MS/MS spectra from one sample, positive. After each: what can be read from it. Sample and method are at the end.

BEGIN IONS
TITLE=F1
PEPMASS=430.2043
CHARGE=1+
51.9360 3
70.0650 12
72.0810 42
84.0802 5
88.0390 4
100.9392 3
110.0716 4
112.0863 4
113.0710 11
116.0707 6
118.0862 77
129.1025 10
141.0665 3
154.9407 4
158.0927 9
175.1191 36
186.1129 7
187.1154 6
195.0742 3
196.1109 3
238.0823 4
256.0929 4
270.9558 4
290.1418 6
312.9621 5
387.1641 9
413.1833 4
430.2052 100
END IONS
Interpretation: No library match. Ranked ion formulas (unconfirmed): C16H28N7O7+ 0.13. Small ions: 158.0927 C6H12N3O2+, 129.1025 C6H13N2O+, 118.0862 C5H12NO2+, 116.0707 C5H10NO2+, 113.0710 C5H9N2O+, 110.0716 C5H8N3+, 88.0390 C3H6NO2+, 72.0810 C4H10N+, 70.0650 C4H8N+. Often a marker: 70.0650 (proline immonium); isomers are possible. Observed at 56 s. Energy setting: 32.

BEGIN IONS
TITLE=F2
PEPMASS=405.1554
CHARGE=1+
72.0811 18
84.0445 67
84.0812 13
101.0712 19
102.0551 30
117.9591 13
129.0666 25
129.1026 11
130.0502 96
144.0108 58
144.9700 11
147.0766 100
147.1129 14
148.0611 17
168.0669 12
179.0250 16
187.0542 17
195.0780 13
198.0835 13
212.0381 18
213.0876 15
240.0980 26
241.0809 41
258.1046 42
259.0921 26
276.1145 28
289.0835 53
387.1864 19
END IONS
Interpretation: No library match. Formula: undetermined. Small ions: 147.1129 C6H15N2O2+, 147.0766 C5H11N2O3+, 130.0502 C5H8NO3+, 129.1026 C6H13N2O+, 102.0551 C4H8NO2+, 101.0712 C4H9N2O+, 84.0812 C5H10N+, 84.0445 C4H6NO+, 72.0811 C4H10N+. Often a marker: 84.0445 (glutamate or glutamine fragment); isomers are possible. Observed at 57 s. Energy setting: 32.

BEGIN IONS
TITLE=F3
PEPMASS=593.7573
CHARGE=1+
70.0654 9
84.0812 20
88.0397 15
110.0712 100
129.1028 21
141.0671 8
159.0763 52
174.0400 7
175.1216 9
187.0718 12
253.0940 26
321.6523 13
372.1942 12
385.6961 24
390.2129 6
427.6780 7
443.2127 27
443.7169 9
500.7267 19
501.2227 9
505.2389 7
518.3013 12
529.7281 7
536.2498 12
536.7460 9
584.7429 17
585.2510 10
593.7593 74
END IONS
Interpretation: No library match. Formula: undetermined. Small ions: 174.0400 C6H8NO5+, 159.0763 C6H11N2O3+, 129.1028 C6H13N2O+, 110.0712 C5H8N3+, 88.0397 C3H6NO2+, 84.0812 C5H10N+, 70.0654 C4H8N+. Often a marker: 110.0712 (histidine immonium), 84.0812 (lysine or pipecolate immonium); isomers are possible. Observed at 58 s. Energy setting: 32.

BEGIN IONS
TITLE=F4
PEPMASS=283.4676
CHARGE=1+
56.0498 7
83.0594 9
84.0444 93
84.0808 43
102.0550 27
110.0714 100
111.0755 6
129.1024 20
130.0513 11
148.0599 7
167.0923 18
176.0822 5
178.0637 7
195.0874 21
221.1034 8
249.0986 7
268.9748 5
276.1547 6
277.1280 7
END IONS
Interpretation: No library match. Formula: undetermined. Small ions: 56.0498 C3H6N+. The spectrum may be mixed. Observed at 58 s. Energy setting: 32.

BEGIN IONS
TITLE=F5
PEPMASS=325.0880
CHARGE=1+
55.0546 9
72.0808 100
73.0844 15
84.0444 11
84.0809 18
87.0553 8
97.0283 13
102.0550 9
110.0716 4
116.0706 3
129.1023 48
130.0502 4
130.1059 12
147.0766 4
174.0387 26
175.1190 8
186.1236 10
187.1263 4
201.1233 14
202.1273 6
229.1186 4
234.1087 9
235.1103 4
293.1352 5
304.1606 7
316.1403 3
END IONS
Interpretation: Ion formula C10H10N10NaO2+; adduct and structure open. Another ion of the same compound would help confirm this. The spectrum may be mixed. Observed at 59 s. Energy setting: 32.

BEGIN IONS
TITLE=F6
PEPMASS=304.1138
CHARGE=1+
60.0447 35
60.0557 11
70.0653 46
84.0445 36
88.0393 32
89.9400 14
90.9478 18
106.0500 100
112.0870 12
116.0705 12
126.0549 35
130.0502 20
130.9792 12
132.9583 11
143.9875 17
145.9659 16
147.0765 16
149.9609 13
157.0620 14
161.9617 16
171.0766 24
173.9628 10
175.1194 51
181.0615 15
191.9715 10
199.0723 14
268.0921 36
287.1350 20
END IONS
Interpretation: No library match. Formula: undetermined. Neutral losses: 2 H2O to 268.0921. Small ions: 171.0766 C7H11N2O3+, 147.0765 C5H11N2O3+, 130.0502 C5H8NO3+, 126.0549 C6H8NO2+, 116.0705 C5H10NO2+, 112.0870 C5H10N3+, 106.0500 C3H8NO3+, 88.0393 C3H6NO2+, 84.0445 C4H6NO+, 70.0653 C4H8N+, 60.0447 C2H6NO+. Often a marker: 84.0445 (glutamate or glutamine fragment), 70.0653 (proline immonium); isomers are possible. Observed at 73 s. Energy setting: 32.

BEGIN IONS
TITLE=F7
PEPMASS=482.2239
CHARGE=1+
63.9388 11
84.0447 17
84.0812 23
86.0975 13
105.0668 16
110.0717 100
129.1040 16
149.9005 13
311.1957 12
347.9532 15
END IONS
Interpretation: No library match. Formula: undetermined. Small ions: 110.0717 C5H8N3+, 84.0812 C5H10N+, 84.0447 C4H6NO+. Often a marker: 110.0717 (histidine immonium), 84.0812 (lysine or pipecolate immonium), 84.0447 (glutamate or glutamine fragment); isomers are possible. Observed at 76 s. Energy setting: 32.

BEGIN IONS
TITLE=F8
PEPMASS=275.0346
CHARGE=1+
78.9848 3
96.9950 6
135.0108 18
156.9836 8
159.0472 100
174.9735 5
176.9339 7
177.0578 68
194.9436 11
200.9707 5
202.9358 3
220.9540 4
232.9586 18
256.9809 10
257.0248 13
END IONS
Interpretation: Probably not a sample metabolite as such: iron adduct ion, FeC11H13N3O2+. Observed at 84 s. Energy setting: 32.

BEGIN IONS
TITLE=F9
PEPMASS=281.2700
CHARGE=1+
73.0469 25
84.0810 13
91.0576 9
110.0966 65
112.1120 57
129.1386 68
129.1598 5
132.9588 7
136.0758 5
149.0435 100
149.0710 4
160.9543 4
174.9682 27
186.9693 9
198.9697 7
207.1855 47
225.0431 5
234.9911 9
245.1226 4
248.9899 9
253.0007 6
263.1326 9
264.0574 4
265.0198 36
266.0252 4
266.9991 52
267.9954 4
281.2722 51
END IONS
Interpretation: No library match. Formula: undetermined. Small ions: 129.1386 C7H17N2+, 112.1120 C7H14N+, 110.0966 C7H12N+, 84.0810 C5H10N+. The spectrum may be mixed. Observed at 91 s. Energy setting: 32.

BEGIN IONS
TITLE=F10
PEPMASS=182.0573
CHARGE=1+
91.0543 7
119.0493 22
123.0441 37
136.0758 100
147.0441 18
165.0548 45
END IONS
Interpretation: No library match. Formula: undetermined. Small ions: 123.0441 C7H7O2+, 91.0543 C7H7+. The spectrum may be mixed. Observed at 97 s. Energy setting: 32.

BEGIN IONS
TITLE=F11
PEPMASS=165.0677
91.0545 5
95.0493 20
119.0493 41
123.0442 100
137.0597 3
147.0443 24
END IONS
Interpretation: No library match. Formula: undetermined. Small ions: 123.0442 C7H7O2+, 95.0493 C6H7O+, 91.0545 C7H7+. The spectrum may be mixed. Observed at 97 s. Energy setting: 32.

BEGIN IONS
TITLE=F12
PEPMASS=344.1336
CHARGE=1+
97.0288 6 C5H5O2+
107.0493 19 C7H7O+
119.0491 14 C8H7O+
123.0440 24 C7H7O2+
127.0399 5 C6H7O3+
135.0679 8
136.0759 27 C8H10NO+
144.0656 10 C6H10NO3+
147.0439 17 C9H7O2+
152.0324 6
162.0925 5
165.0547 43 C9H9O3+
170.0419 16
178.0868 5 C10H12NO2+
182.0818 9 C9H12NO3+
190.0878 5
202.0879 7
208.0969 20 C11H14NO3+
215.0162 10
224.0924 5 C11H14NO4+
236.0915 9 C12H14NO4+
248.0920 18 C13H14NO4+ loss of C2H8O4
260.0912 13 C14H14NO4+ loss of CH8O4
262.1077 22 C14H16NO4+ loss of CH6O4
280.1180 56 C14H18NO5+ loss of CH2O2 + H2O
290.1050 6
308.1128 84 C15H18NO6+ loss of 2 H2O
326.1234 100 C15H20NO7+ loss of H2O
END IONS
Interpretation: Likely N-Fructosyl tyrosine, O=C(O)C(Cc1ccc(O)cc1)NCC1(O)OC(CO)C(O)C1O or a close isomer (C15H21NO8, [M+H]+). Class: Carboxylic acids and derivatives. Observed at 100 s. Energy setting: 32.
Candidates for C15H21NO8 [M+H]+, with the chance of each: N-(1-deoxy-fructopyranos-1-yl)-tyrosine betaine, O=C(O)C(Cc1ccc(O)cc1)NCC1(O)OCC(O)C(O)C1O, p=18%; N-Fructosyl tyrosine, O=C(O)C(Cc1ccc(O)cc1)NCC1(O)OC(CO)C(O)C1O, p=17%; O=C(O)C(Cc1ccc(O)cc1)NCC(=O)C(O)C(O)C(O)CO, p=3%; none of these, p=62%

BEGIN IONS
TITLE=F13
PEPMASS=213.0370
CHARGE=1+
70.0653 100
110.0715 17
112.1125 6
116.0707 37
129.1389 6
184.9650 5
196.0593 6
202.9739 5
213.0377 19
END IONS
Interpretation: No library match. Formula: undetermined. Observed at 102 s. Energy setting: 32.

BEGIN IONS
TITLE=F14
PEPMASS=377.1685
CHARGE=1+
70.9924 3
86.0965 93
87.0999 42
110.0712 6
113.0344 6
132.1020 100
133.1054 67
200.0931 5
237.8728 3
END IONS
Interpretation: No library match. Formula: undetermined. Small ions: 132.1020 C6H14NO2+, 113.0344 C4H5N2O2+, 110.0712 C5H8N3+, 86.0965 C5H12N+. Often a marker: 86.0965 (leucine or isoleucine immonium); isomers are possible. The spectrum may be mixed. Observed at 106 s. Energy setting: 32.

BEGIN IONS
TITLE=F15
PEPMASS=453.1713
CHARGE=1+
69.0697 4
84.0445 18 C4H6NO+
86.0965 84 C5H12N+
102.0555 5 C4H8NO2+
130.0497 11 C5H8NO3+
132.1021 100 C6H14NO2+
156.0291 4 C6H6NO4+
166.0504 4
174.0408 7 C6H8NO5+
194.0450 21 C9H8NO4+
212.0553 28 C9H10NO5+
222.0402 8 C10H8NO5+
240.0500 24 C10H10NO6+
258.0611 38 C10H12NO7+
276.0711 28 C10H14NO8+
286.0548 23
304.0677 25 C11H14NO9+
320.0309 5
321.0337 14 C10H11NO11+•
322.0821 19
END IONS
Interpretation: Best ion formula, uncertain: C17H29N2O12+. Observed at 107 s. Energy setting: 32.

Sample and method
Organism: Homo sapiens
MS platform: Thermo Q Exactive HF-X Orbitrap
Clinical group: normal semen quality
Birth outcome: Not-live birth
Material: seminal plasma
Run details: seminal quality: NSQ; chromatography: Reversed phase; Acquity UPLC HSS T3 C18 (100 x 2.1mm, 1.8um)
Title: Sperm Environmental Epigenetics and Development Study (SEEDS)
